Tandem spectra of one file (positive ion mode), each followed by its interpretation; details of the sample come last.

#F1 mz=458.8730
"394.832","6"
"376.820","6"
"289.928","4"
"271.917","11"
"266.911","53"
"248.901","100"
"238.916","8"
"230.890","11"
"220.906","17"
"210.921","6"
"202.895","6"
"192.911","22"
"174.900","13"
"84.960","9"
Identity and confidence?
Reads as inorganic or metal-containing ion. Retention 793 s.

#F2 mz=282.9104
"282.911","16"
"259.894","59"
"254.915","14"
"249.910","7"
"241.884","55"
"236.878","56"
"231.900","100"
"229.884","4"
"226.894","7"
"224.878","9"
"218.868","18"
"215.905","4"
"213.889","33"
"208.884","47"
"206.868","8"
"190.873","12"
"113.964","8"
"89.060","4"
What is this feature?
Reads as inorganic or metal-containing ion. Retention 788 s.

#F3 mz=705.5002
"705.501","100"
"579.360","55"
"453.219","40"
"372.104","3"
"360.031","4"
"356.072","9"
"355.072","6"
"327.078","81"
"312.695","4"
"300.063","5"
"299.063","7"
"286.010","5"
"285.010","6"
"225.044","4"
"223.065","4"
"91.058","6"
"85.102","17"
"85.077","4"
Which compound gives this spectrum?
Best ion formula, uncertain: C45H70O4P+. A better scan would help confirm this. Retention 774 s.
Assigned peaks: 705.501 = precursor; 579.360 = C36H52O4P+; 453.219 = C27H34O4P+; 85.102 = C6H13+
Chance of each structure for C45H69O4P [M+H]+: 0.10 tris(2-nonylphenyl) phosphate, CCCCCCCCCc1ccccc1OP(=O)(Oc1ccccc1CCCCCCCCC)Oc1ccccc1CCCCCCCCC; 0.04 CCCCCCC(C)(C)c1ccc(OP(=O)(Oc2ccc(C(C)(C)CCCCCC)cc2)Oc2ccc(C(C)(C)CCCCCC)cc2)cc1 (in silico); 0.03 tris(4-nonylphenyl) phosphate, CCCCCCCCCc1ccc(OP(=O)(Oc2ccc(CCCCCCCCC)cc2)Oc2ccc(CCCCCCCCC)cc2)cc1; 0.83 not listed

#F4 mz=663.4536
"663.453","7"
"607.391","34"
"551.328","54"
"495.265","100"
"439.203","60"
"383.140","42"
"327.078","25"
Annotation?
The ion is C42H64O4P+. Retention 781 s.

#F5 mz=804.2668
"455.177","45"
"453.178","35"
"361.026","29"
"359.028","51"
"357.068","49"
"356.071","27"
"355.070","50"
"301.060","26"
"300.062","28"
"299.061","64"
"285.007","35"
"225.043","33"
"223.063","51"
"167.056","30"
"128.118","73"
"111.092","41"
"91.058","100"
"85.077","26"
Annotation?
By mass alone: 128.118 C6H14N3+, 111.092 C6H11N2+, 85.077 C4H9N2+. Retention 757 s.

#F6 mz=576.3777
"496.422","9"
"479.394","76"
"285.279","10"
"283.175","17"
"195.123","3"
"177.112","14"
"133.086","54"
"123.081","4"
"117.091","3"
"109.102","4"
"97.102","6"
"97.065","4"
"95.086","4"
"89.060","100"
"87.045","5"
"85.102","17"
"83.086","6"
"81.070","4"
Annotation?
[M+NH4]+ of C26H54O10S; a weak lead is CCCCCCCCCCCCCCOCCOCCOCCOCCOCCOCCOS(=O)(=O)O or something close to it. Likely class: Organic sulfuric acids and derivatives. Retention 765 s.
Assigned peaks: 479.394 = C26H55O7+ (loss of H3NO3S); 283.175 = C12H27O7+; 177.112 = C8H17O4+; 133.086 = C6H13O3+; 97.102 = C7H13+; 97.065 = C6H9O+; 95.086 = C7H11+; 89.060 = C4H9O2+; 87.045 = C4H7O2+; 85.102 = C6H13+; 83.086 = C6H11+
Chance of each structure for C26H54O10S [M+NH4]+: 0.52 CCCCCCCCCCCCCCOCCOCCOCCOCCOCCOCCOS(=O)(=O)O; 0.48 not listed

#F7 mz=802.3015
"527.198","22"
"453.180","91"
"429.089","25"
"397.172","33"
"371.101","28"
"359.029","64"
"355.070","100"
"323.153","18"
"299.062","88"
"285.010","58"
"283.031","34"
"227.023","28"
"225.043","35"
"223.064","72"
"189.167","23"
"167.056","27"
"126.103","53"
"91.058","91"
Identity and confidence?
Reads as siloxane background ion. Retention 757 s.

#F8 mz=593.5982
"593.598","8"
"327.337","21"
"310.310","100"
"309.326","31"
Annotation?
The ion is C38H77N2O2+. Retention 769 s.

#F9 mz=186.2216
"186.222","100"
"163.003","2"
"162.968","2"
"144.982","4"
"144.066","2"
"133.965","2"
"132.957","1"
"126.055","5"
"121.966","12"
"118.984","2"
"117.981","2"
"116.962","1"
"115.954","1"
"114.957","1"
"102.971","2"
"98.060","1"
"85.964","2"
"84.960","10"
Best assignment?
Best ion formula, uncertain: C12H28N+. Retention 798 s.

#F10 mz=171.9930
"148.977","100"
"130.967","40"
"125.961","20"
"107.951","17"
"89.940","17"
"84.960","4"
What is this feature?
Reads as inorganic or metal-containing ion. Retention 826 s.

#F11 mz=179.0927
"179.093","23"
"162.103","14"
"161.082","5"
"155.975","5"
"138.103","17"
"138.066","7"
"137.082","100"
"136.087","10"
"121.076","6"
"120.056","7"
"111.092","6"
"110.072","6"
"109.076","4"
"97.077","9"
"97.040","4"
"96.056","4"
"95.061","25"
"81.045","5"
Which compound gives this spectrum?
C8H11N4O+; most likely C8H10N4O as [M+H]+. No structure assigned. Retention 771 s.
Assigned peaks: 179.093 = precursor; 161.082 = C8H9N4+ (loss of H2O); 138.066 = C6H8N3O+ (loss of C2H3N); 137.082 = C6H9N4+ (loss of C2H2O); 136.087 = C7H10N3+ (loss of HNCO); 121.076 = C7H9N2+ (loss of CH2N2O); 120.056 = C6H6N3+ (loss of C2H5NO); 111.092 = C6H11N2+ (loss of C2N2O); 110.072 = C5H8N3+ (loss of C3H3NO); 97.077 = C5H9N2+ (loss of C3H2N2O); 97.040 = C4H5N2O+ (loss of C4H6N2); 96.056 = C4H6N3+ (loss of C4H5NO); 95.061 = C5H7N2+ (loss of C3H4N2O); 81.045 = C4H5N2+ (loss of C4H6N2O)

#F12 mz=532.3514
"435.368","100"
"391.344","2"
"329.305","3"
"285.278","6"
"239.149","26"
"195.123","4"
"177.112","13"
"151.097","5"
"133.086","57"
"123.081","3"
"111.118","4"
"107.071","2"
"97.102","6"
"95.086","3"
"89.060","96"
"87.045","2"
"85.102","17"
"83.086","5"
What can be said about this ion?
[M+NH4]+ of C24H50O9S; a weak lead is CCCCCCCCCCCCCCOCCOCCOCCOCCOCCOS(=O)(=O)O or something close to it. Retention 761 s.
Assigned peaks: 435.368 = C24H51O6+ (loss of H3NO3S); 239.149 = C10H23O6+; 177.112 = C8H17O4+; 151.097 = C6H15O4+; 133.086 = C6H13O3+; 97.102 = C7H13+; 89.060 = C4H9O2+; 85.102 = C6H13+; 83.086 = C6H11+
Chance of each structure for C24H50O9S [M+NH4]+: 0.58 CCCCCCCCCCCCCCOCCOCCOCCOCCOCCOS(=O)(=O)O; 0.42 not listed

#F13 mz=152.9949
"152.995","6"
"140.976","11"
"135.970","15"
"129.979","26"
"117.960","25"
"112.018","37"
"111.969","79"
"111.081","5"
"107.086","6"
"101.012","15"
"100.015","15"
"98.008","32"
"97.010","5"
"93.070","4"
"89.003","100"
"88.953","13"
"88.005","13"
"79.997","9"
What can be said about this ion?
No annotation. Retention 793 s.

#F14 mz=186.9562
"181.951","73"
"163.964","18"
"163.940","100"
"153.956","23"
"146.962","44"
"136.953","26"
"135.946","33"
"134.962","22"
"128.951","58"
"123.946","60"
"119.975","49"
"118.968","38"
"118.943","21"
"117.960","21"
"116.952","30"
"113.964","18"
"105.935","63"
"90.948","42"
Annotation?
Reads as inorganic or metal-containing ion. Retention 813 s.

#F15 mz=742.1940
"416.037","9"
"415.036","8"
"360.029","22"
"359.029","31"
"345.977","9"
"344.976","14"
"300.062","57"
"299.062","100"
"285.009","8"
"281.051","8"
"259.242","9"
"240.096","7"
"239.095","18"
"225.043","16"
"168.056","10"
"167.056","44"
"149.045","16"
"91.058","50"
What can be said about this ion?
Reads as siloxane background ion. Retention 758 s.

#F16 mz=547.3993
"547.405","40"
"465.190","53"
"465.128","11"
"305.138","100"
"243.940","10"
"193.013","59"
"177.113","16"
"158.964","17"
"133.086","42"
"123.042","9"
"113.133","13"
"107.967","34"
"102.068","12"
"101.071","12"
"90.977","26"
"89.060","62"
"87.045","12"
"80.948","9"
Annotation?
C33H55O6+; most likely C33H54O6 as [M+H]+. No structure assigned. Retention 785 s.

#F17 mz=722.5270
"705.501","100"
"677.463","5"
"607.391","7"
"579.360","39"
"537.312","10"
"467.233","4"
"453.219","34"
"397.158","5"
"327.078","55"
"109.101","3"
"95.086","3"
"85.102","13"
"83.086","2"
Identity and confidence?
Best ion formula, uncertain: C45H73NO4P+. Retention 773 s.
Assigned peaks: 705.501 = C45H70O4P+ (loss of NH3); 579.360 = C36H52O4P+; 397.158 = C23H26O4P+; 327.078 = C18H16O4P+; 85.102 = C6H13+
Chance of each structure for C45H69O4P [M+NH4]+: 0.20 tris(4-nonylphenyl) phosphate, CCCCCCCCCc1ccc(OP(=O)(Oc2ccc(CCCCCCCCC)cc2)Oc2ccc(CCCCCCCCC)cc2)cc1; 0.05 tris(2-nonylphenyl) phosphate, CCCCCCCCCc1ccccc1OP(=O)(Oc1ccccc1CCCCCCCCC)Oc1ccccc1CCCCCCCCC; 0.03 (3-nonylphenyl) bis(4-nonylphenyl) phosphate, CCCCCCCCCc1ccc(OP(=O)(Oc2ccc(CCCCCCCCC)cc2)Oc2cccc(CCCCCCCCC)c2)cc1; 0.03 CC(C)CCCCCCc1ccc(OP(=O)(Oc2ccc(CCCCCCC(C)C)cc2)Oc2ccc(CCCCCCC(C)C)cc2)cc1 (in silico); 0.69 not listed

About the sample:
Species named by the depositors: Bacillariophyta
MS platform: Q Exactive
Preparation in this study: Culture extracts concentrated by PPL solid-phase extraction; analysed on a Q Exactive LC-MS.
Sample metadata: extract: PPL solid-phase extraction
Title: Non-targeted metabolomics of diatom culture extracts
Keywords: Diatom, Exometabolome, Environmental Metabolomics
